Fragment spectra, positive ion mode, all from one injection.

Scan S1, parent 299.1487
133.1010 (100, C10H13+), 161.0962 (57, C11H13O+), 299.1490 (51, C15H23O6+ (precursor)), 151.1116 (38, C10H15O+), 179.1066 (34, C11H15O2+), 99.0079 (33, C4H3O3+), 83.0855 (27, C6H11+), 105.0701 (26, C8H9+), 225.1128 (25, C12H17O4+ loss of C3H6O2), 109.0286 (24, C6H5O2+), 57.0340 (24, C3H5O+), 119.0856 (23, C9H11+), 93.0699 (23, C7H9+), 91.0542 (23, C7H7+)
ID: Likely formula C15H22O6 ([M+H]+, ion C15H23O6+). (p = 0.79). Retention 3.4 min.

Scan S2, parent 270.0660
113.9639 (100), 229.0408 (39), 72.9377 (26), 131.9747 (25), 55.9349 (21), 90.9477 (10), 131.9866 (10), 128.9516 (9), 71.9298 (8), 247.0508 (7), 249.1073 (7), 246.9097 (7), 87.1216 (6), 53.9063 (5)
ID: Probably not a sample metabolite as such: iron adduct ion, FeC10H18N2O3+. (p = 0.87). Retention 3.6 min.

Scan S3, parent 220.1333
202.1226 (100, C13H16NO+ loss of H2O), 220.1339 (23, C13H18NO2+ (precursor)), 156.9696 (12), 203.1262 (7)
ID: Likely formula C13H17NO2 ([M+H]+, ion C13H18NO2+). (p = 0.79). Retention 4.1 min.

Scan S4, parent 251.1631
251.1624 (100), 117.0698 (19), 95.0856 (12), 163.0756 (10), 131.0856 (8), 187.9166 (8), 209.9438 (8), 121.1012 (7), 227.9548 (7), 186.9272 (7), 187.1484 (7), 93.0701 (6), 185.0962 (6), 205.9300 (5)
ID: Precursor loses CH2O2 + H2O to 187.1484. Fragments with one fitting formula: 131.0856 C10H11+, 121.1012 C9H13+, 117.0698 C9H9+, 95.0856 C7H11+, 93.0701 C7H9+. Candidate ion formulas, none certain: C15H23O3+ (63% of fragment height). Retention 4.1 min.

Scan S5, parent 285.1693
193.1220 (100, C12H17O2+ loss of C3H8O3), 81.0335 (74, C5H5O+), 211.1327 (73, C12H19O3+ loss of C3H6O2), 85.0284 (50, C4H5O2+), 147.1165 (46, C11H15+), 285.1696 (45, C15H25O5+ (precursor)), 83.0857 (43, C6H11+), 95.0492 (41, C6H7O+), 244.0401 (35), 175.1123 (35, C12H15O+), 81.0701 (25, C6H9+), 157.1016 (25, C12H13+), 119.0856 (25, C9H11+), 111.0804 (16, C7H11O+)
ID: Likely formula C15H24O5 ([M+H]+, ion C15H25O5+). (p = 0.71). Retention 4.4 min.
Candidates for C15H24O5 [M+H]+, with the chance of each: 0.11 O=C(CCCCCCCc1ccco1)OCC(O)CO (in silico); 0.10 CCC=CCC1C(=O)CCC1CC(=O)OCC(O)CO; 0.79 other

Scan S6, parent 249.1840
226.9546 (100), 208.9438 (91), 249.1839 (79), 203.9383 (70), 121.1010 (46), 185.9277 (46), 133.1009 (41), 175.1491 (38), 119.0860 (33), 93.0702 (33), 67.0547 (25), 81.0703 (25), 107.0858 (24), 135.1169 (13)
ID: Ion formula probably C16H25O2+. Retention 5.5 min.

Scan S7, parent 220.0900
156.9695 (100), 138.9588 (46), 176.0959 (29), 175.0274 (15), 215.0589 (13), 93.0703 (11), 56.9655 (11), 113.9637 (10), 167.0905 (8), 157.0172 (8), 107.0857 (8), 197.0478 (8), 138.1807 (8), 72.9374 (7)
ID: Fragments with one fitting formula: 107.0857 C8H11+, 93.0703 C7H9+. Retention 5.7 min.

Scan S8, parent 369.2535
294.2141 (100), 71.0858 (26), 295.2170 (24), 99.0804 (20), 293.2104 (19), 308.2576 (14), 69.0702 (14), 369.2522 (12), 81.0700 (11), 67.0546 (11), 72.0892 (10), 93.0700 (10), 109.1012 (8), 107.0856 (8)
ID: Fragments with one fitting formula: 109.1012 C8H13+, 107.0856 C8H11+, 99.0804 C6H11O+, 93.0700 C7H9+, 81.0700 C6H9+, 71.0858 C5H11+, 69.0702 C5H9+, 67.0546 C5H7+. Retention 5.7 min.

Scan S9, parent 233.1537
233.1540 (100, C15H21O2+ (precursor)), 217.1585 (27), 81.0700 (24, C6H9+), 121.0646 (13, C8H9O+), 119.0853 (12, C9H11+), 95.0852 (11, C7H11+), 93.0697 (11, C7H9+), 67.0545 (11, C5H7+), 79.0544 (10, C6H7+), 173.1330 (9, C13H17+ loss of C2H4O2), 131.0852 (9, C10H11+), 91.0542 (9, C7H7+), 212.1055 (9), 121.1017 (8, C9H13+)
ID: The ion is C15H21O2+. (p = 1.00). Retention 5.8 min.

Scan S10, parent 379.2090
225.1096 (100, C10H18NaO4+), 123.0052 (29, C4H4NaO3+), 219.1366 (7, C12H20NaO2+), 379.2054 (7, C19H32NaO6+ (precursor)), 338.1318 (4), 109.0259 (4, C4H6NaO2+), 246.1854 (4)
ID: Ion formula probably C19H32NaO6+. (p = 0.76). Retention 6.3 min.

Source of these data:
Organism: Mus musculus
Mass spectrometer: Q Exactive
Sex: female
Method: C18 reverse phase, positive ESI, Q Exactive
Extract: methanol-water (1:1)
Data set: ABX 3D Mouse Plates 17-21
Keywords: Antibiotics, mouse models
MassIVE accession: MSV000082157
